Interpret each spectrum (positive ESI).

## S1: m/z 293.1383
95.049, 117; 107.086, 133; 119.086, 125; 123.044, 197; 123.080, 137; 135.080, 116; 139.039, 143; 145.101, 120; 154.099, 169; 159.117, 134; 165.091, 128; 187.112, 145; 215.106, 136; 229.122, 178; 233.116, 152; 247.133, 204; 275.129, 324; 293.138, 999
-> Composition C16H21O5+; not identified further. Confidence 1.00. Retention 353 s.
Fragment ions: 95.049 C6H7O+ | 107.086 C8H11+ | 119.086 C9H11+ | 123.044 C7H7O2+ | 123.080 C8H11O+ | 135.080 C9H11O+ | 139.039 C7H7O3+ | 145.101 C11H13+ | 159.117 C12H15+ | 165.091 C10H13O2+ | 187.112 C13H15O+ | 215.106 C14H15O2+ (C2H6O3 lost) | 229.122 C15H17O2+ (CH2O2 + H2O lost) | 247.133 C15H19O3+ (CH2O2 lost) | 293.138 C16H21O5+ precursor

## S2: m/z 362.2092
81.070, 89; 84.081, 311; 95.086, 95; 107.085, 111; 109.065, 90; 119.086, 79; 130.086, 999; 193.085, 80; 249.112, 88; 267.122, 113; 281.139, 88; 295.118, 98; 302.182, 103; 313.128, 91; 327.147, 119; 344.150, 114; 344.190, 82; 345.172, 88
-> Low-mass fragments fit 130.086 C6H12NO2+, 119.086 C9H11+, 109.065 C7H9O+, 107.085 C8H11+, 95.086 C7H11+, 84.081 C5H10N+, 81.070 C6H9+. Possible markers: 84.081 (lysine or pipecolate immonium). Tentative formulas, best first: C17H33NO5P+ (69% of fragment height). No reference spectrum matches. Retention 355 s.

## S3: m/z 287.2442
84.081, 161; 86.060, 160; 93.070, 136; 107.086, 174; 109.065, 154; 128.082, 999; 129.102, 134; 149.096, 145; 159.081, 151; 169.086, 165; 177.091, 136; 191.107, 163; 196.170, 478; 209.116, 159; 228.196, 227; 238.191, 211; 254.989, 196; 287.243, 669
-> C14H31N4O2+; most likely C14H30N4O2 as [M+H]+. No structure assigned. This scan alone may not settle the call. Confidence 0.71. Retention 363 s.
Fragment ions: 84.081 C5H10N+ | 86.060 C4H8NO+ | 93.070 C7H9+ | 107.086 C8H11+ | 109.065 C7H9O+ | 128.082 C5H10N3O+ | 129.102 C6H13N2O+ | 149.096 C10H13O+ | 196.170 C12H22NO+ (C2H9N3O lost) | 228.196 C13H26NO2+ (CH5N3 lost) | 238.191 C13H24N3O+ (CH7NO lost) | 287.243 C14H31N4O2+ precursor

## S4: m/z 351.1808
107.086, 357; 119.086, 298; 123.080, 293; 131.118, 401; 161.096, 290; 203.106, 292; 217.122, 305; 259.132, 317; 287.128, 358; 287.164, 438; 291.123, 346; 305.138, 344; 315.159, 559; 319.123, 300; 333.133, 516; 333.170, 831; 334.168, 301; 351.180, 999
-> C19H27O6+; most likely C19H26O6 as [M+H]+. No structure assigned. Confidence 0.89. Retention 364 s.
Fragment ions: 107.086 C8H11+ | 119.086 C9H11+ | 123.080 C8H11O+ | 161.096 C11H13O+ | 203.106 C13H15O2+ | 217.122 C14H17O2+ | 259.132 C16H19O3+ (C3H8O3 lost) | 287.128 C17H19O4+ (C2H8O2 lost) | 287.164 C18H23O3+ (CH2O2 + H2O lost) | 291.123 C16H19O5+ (C3H8O lost) | 305.138 C17H21O5+ (C2H6O lost) | 315.159 C19H23O4+ (2 H2O lost) | 333.170 C19H25O5+ (H2O lost) | 351.180 C19H27O6+ precursor

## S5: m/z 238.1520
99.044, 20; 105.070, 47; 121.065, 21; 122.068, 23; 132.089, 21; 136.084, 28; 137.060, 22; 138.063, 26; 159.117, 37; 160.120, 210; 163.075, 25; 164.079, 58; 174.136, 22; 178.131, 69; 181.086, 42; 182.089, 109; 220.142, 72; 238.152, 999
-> Composition C14H21O3+; not identified further. What was isolated is the M+1 isotope of that ion. Retention 371 s.

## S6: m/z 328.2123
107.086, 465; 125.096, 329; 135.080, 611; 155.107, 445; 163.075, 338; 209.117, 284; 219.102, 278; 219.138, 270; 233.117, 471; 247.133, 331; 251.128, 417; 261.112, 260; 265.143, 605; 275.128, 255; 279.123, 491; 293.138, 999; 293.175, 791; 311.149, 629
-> C17H30NO5+; most likely C17H26O5 as [M+NH4]+. No structure assigned. Confidence 0.94. Retention 397 s.
Fragment ions: 107.086 C8H11+ | 125.096 C8H13O+ | 135.080 C9H11O+ | 155.107 C9H15O2+ | 163.075 C10H11O2+ | 209.117 C12H17O3+ | 219.138 C14H19O2+ | 233.117 C14H17O3+ (C3H13NO2 lost) | 247.133 C15H19O3+ (C2H11NO2 lost) | 251.128 C14H19O4+ (C3H11NO lost) | 265.143 C15H21O4+ (C2H9NO lost) | 293.175 C17H25O4+ (H2O + NH3 lost)

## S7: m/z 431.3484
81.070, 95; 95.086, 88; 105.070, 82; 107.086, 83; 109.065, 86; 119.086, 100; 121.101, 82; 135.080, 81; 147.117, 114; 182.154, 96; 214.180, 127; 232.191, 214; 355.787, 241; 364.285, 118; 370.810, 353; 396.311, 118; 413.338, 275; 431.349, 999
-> Losses from the precursor: H2O to 413.338, H2O + NH3 to 396.311. Low-mass fragments fit 147.117 C11H15+, 135.080 C9H11O+, 121.101 C9H13+, 119.086 C9H11+, 109.065 C7H9O+, 107.086 C8H11+, 105.070 C8H9+, 95.086 C7H11+, 81.070 C6H9+. No confident formula. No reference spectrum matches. Retention 399 s.

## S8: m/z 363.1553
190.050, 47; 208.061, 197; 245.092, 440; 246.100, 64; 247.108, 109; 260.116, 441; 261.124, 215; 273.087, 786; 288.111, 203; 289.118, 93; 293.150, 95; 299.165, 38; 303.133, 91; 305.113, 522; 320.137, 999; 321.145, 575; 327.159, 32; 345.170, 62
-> C18H23N2O6+; most likely C18H22N2O6 as [M+H]+. No structure assigned. Confidence 0.86. Retention 401 s.
Fragment ions: 190.050 C10H8NO3+ | 208.061 C10H10NO4+ | 245.092 C13H13N2O3+ | 247.108 C13H15N2O3+ | 260.116 C14H16N2O3+• | 261.124 C14H17N2O3+ | 273.087 C14H13N2O4+ (C4H10O2 lost) | 288.111 C15H16N2O4+• | 289.118 C15H17N2O4+ (C3H6O2 lost) | 293.150 C15H21N2O4+ (C3H2O2 lost) | 303.133 C16H19N2O4+ (C2H4O2 lost) | 305.113 C15H17N2O5+ (C3H6O lost) | 320.137 C16H20N2O5+• | 321.145 C16H21N2O5+ (C2H2O lost)

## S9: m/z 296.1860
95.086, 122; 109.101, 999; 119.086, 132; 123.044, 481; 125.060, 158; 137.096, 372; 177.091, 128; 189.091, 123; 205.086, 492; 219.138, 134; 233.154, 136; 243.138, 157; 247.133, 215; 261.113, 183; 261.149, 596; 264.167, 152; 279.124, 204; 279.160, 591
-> Losses from the precursor: NH3 to 279.160, H2O + NH3 to 261.149. Low-mass fragments fit 137.096 C9H13O+, 125.060 C7H9O2+, 123.044 C7H7O2+, 119.086 C9H11+, 109.101 C8H13+, 95.086 C7H11+. No confident formula. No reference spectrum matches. Retention 412 s.

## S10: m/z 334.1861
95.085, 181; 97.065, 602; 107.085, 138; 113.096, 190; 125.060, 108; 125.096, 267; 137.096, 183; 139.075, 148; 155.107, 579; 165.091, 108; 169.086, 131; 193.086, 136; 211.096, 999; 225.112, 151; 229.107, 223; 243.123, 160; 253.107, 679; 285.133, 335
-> Ion formula probably C15H28NO7+. Another ion of the same compound would help confirm this. Confidence 0.65. Retention 421 s.
Fragment ions: 95.085 C7H11+ | 97.065 C6H9O+ | 107.085 C8H11+ | 113.096 C7H13O+ | 125.060 C7H9O2+ | 125.096 C8H13O+ | 137.096 C9H13O+ | 139.075 C8H11O2+ | 155.107 C9H15O2+ | 165.091 C10H13O2+ | 169.086 C9H13O3+ | 225.112 C12H17O4+ | 229.107 C11H17O5+ | 243.123 C12H19O5+ (C3H9NO2 lost) | 253.107 C13H17O5+ (C2H11NO2 lost) | 285.133 C14H21O6+ (CH7NO lost)

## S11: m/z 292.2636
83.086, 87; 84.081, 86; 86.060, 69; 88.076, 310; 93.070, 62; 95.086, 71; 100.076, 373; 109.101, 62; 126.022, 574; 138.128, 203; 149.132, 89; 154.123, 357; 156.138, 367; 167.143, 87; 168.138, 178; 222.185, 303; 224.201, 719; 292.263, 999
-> Ion formula probably C19H34NO+. Confidence 0.82. Retention 422 s.
Fragment ions: 83.086 C6H11+ | 84.081 C5H10N+ | 86.060 C4H8NO+ | 88.076 C4H10NO+ | 93.070 C7H9+ | 95.086 C7H11+ | 100.076 C5H10NO+ | 109.101 C8H13+ | 138.128 C9H16N+ | 149.132 C11H17+ | 154.123 C9H16NO+ | 156.138 C9H18NO+ | 167.143 C11H19O+ | 168.138 C10H18NO+ | 222.185 C14H24NO+ (C5H10 lost) | 224.201 C14H26NO+ (C5H8 lost) | 292.263 C19H34NO+ precursor

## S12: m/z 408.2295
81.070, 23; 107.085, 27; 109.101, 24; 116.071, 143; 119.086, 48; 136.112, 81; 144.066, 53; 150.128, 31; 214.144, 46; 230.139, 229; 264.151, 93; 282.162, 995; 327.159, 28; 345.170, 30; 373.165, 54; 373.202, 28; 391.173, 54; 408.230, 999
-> Low-mass fragments fit 144.066 C6H10NO3+, 136.112 C9H14N+, 116.071 C5H10NO2+. Tentative formulas, best first: C22H35NO4P+ (82% of fragment height). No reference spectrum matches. Retention 429 s.

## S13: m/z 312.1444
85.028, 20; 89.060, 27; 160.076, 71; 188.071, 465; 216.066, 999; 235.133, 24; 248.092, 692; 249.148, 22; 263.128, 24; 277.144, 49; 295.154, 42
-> Ion formula probably C15H22NO6+. Confidence 0.72. Retention 430 s.
Fragment ions: 160.076 C10H10NO+ | 216.066 C12H10NO3+ (C3H12O3 lost) | 248.092 C13H14NO4+ (C2H8O2 lost)

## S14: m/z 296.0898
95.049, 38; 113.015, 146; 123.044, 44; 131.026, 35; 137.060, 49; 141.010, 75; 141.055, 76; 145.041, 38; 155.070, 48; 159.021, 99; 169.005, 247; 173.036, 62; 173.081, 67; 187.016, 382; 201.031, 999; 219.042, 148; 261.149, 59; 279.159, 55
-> Tentative formulas, best first: C10H19NO7P+ (92% of fragment height). Assuming C10H19NO7P+: fragment formulas: 219.042 C8H12O5P+, 201.031 C8H10O4P+, 187.016 C7H8O4P+, 173.081 C8H13O4+, 173.036 C7H10O3P+, 169.005 C7H6O3P+, 159.021 C6H8O3P+, 155.070 C8H11O3+, 141.055 C7H9O3+, 137.060 C8H9O2+, 123.044 C7H7O2+. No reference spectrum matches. Retention 431 s.

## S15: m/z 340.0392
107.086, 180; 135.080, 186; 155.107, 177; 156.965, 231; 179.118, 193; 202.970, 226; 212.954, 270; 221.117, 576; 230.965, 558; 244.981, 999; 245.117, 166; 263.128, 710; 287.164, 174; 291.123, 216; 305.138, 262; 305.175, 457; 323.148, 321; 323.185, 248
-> Low-mass fragments fit 135.080 C9H11O+, 107.086 C8H11+. No confident formula. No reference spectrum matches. Retention 442 s.

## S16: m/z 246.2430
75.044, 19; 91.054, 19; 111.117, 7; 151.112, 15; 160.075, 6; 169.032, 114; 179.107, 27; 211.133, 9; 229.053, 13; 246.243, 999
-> Low-mass fragments fit 75.044 C3H7O2+. No confident formula. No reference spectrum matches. Retention 447 s.

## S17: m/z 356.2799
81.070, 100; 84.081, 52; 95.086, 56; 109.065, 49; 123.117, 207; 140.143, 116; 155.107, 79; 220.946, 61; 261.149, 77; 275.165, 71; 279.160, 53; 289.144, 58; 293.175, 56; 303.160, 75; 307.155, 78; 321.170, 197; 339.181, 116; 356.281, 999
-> C20H38NO4+; most likely C20H37NO4 as [M+H]+. No structure assigned. Likely class: Fatty Acyls. This scan alone may not settle the call. Confidence 0.92. Retention 461 s.
Ranked candidates for C20H37NO4 [M+H]+: COC(=O)CCCCCCCCC(=O)OC1CC(C)(C)NC(C)(C)C1 (in silico) (0.18) | none of these (0.82)
Fragment ions: 81.070 C6H9+ | 84.081 C5H10N+ | 95.086 C7H11+ | 109.065 C7H9O+ | 123.117 C9H15+ | 140.143 C9H18N+ | 155.107 C9H15O2+ | 356.281 C20H38NO4+ precursor

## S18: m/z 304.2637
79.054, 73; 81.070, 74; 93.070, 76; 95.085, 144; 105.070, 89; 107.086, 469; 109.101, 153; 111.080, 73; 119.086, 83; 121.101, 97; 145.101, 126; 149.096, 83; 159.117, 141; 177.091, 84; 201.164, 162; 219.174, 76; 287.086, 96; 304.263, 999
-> Ion formula probably C20H34NO+. Confidence 0.81. Retention 461 s.
Ranked candidates for C20H33NO [M+H]+: COC1CCC2(C)C(=CCC3C2CCC2(C)C(N)CCC32)C1 (0.13) | CC1(O)C=C2CCC3C(CCC4(C)C(N)CCC34)C2(C)CC1 (0.10) | CNC1CCC2C3CCC4CC(O)C=CC4(C)C3CCC12C (0.07) | CNC1CCC2C3CCC4=CC(O)CCC4(C)C3CCC12C (0.04) | none of these (0.66)
Fragment ions: 79.054 C6H7+ | 81.070 C6H9+ | 93.070 C7H9+ | 95.085 C7H11+ | 105.070 C8H9+ | 107.086 C8H11+ | 109.101 C8H13+ | 111.080 C7H11O+ | 119.086 C9H11+ | 121.101 C9H13+ | 145.101 C11H13+ | 149.096 C10H13O+ | 159.117 C12H15+ | 201.164 C15H21+ | 219.174 C15H23O+ (C5H11N lost) | 304.263 C20H34NO+ precursor

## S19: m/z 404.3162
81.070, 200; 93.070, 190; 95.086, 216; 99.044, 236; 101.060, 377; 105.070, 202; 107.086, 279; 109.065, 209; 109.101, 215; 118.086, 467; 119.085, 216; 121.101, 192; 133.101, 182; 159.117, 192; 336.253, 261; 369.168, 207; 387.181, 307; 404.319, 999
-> Losses from the precursor: C5H8 to 336.253. Low-mass fragments fit 159.117 C12H15+, 133.101 C10H13+, 121.101 C9H13+, 119.085 C9H11+, 118.086 C5H12NO2+, 109.101 C8H13+, 109.065 C7H9O+, 107.086 C8H11+, 105.070 C8H9+, 101.060 C5H9O2+, 99.044 C5H7O2+, 95.086 C7H11+, 93.070 C7H9+, 81.070 C6H9+. No confident formula. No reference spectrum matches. Retention 466 s.

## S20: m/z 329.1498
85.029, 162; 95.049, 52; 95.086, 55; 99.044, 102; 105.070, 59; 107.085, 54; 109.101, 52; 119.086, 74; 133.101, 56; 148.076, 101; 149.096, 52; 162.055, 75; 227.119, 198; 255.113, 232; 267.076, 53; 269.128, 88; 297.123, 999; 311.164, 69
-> C18H21N2O4+; most likely C18H20N2O4 as [M+H]+. No structure assigned. Confidence 0.85. Retention 471 s.
Fragment ions: 85.029 C4H5O2+ | 95.049 C6H7O+ | 95.086 C7H11+ | 99.044 C5H7O2+ | 105.070 C8H9+ | 107.085 C8H11+ | 109.101 C8H13+ | 119.086 C9H11+ | 133.101 C10H13+ | 148.076 C9H10NO+ | 149.096 C10H13O+ | 162.055 C9H8NO2+ | 255.113 C15H15N2O2+ (C3H6O2 lost) | 267.076 C15H11N2O3+ (C3H10O lost) | 269.128 C16H17N2O2+ (C2H4O2 lost) | 297.123 C17H17N2O3+ (CH4O lost)

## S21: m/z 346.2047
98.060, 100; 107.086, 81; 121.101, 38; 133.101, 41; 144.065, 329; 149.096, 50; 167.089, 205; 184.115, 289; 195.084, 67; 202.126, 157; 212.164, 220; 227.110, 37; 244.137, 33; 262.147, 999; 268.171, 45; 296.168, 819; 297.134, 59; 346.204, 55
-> C17H32NO4S+; most likely C17H31NO4S as [M+H]+. No structure assigned. Confidence 0.84. Retention 475 s.
Fragment ions: 98.060 C5H8NO+ | 107.086 C8H11+ | 133.101 C10H13+ | 144.065 C6H10NO3+ | 149.096 C10H13O+ | 167.089 C10H15S+ | 184.115 C10H18NS+ | 202.126 C10H20NOS+ | 212.164 C12H22NO2+ | 262.147 C12H24NO3S+ (C5H8O lost) | 296.168 C16H26NO2S+ (CH6O2 lost) | 346.204 C17H32NO4S+ precursor

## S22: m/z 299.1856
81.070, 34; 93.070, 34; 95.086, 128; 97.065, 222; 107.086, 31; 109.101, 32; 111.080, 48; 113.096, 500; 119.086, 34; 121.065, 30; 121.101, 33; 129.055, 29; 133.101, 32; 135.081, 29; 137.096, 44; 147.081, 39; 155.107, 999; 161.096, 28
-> [M+H]+ of C16H26O5; a weak lead is Artemether, COC1OC2OC3(C)CCC4C(C)CCC(C1C)C24OO3 or something close to it. Confidence 0.52. Retention 479 s.
Ranked candidates for C16H26O5 [M+H]+: Artemether, COC1OC2OC3(C)CCC4C(C)CCC(C1C)C24OO3 (0.10) | none of these (0.90)
Fragment ions: 95.086 C7H11+ | 97.065 C6H9O+ | 111.080 C7H11O+ | 113.096 C7H13O+ | 137.096 C9H13O+ | 155.107 C9H15O2+

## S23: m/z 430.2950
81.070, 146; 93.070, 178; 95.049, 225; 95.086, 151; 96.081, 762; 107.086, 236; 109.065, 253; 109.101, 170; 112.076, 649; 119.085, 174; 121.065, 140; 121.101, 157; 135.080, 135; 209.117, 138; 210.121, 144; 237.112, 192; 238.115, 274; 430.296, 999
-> Ion formula probably C26H40NO4+. This scan alone may not settle the call. Confidence 0.73. Retention 494 s.
Fragment ions: 81.070 C6H9+ | 93.070 C7H9+ | 95.049 C6H7O+ | 95.086 C7H11+ | 96.081 C6H10N+ | 107.086 C8H11+ | 109.065 C7H9O+ | 109.101 C8H13+ | 112.076 C6H10NO+ | 119.085 C9H11+ | 121.065 C8H9O+ | 121.101 C9H13+ | 135.080 C9H11O+ | 209.117 C12H17O3+ | 237.112 C13H17O4+ | 430.296 C26H40NO4+ precursor

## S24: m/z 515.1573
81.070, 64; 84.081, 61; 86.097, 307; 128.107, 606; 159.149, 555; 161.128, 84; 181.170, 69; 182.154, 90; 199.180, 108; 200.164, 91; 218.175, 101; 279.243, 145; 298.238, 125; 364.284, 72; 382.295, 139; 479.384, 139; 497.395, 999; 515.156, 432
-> Low-mass fragments fit 161.128 C7H17N2O2+, 159.149 C8H19N2O+, 128.107 C7H14NO+, 86.097 C5H12N+, 84.081 C5H10N+, 81.070 C6H9+. Possible markers: 86.097 (leucine or isoleucine immonium). No confident formula. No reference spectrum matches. Retention 495 s.

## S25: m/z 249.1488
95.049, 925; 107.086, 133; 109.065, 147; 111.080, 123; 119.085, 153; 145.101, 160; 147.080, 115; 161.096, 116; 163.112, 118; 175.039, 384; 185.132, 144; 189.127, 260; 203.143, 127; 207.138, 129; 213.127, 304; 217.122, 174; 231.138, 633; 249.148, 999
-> C15H21O3+; most likely C15H20O3 as [M+H]+. No structure assigned. Confidence 0.78. Retention 496 s.
Fragment ions: 95.049 C6H7O+ | 107.086 C8H11+ | 109.065 C7H9O+ | 111.080 C7H11O+ | 119.085 C9H11+ | 145.101 C11H13+ | 147.080 C10H11O+ | 161.096 C11H13O+ (C4H8O2 lost) | 163.112 C11H15O+ (C4H6O2 lost) | 185.132 C14H17+ (CH2O2 + H2O lost) | 189.127 C13H17O+ (C2H4O2 lost) | 203.143 C14H19O+ (CH2O2 lost) | 207.138 C13H19O2+ (C2H2O lost) | 213.127 C15H17O+ (2 H2O lost) | 217.122 C14H17O2+ (CH4O lost) | 231.138 C15H19O2+ (H2O lost) | 249.148 C15H21O3+ precursor

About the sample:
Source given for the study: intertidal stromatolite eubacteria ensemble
Instrument: Q Exactive
Study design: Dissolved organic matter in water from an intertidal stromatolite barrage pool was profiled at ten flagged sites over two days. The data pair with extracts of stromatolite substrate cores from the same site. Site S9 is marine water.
This injection: site: S9; setting: marine water; material: pool water (dissolved organic matter); extract: methanol (100%); method: C18 reverse phase, positive ESI, Q Exactive
Title: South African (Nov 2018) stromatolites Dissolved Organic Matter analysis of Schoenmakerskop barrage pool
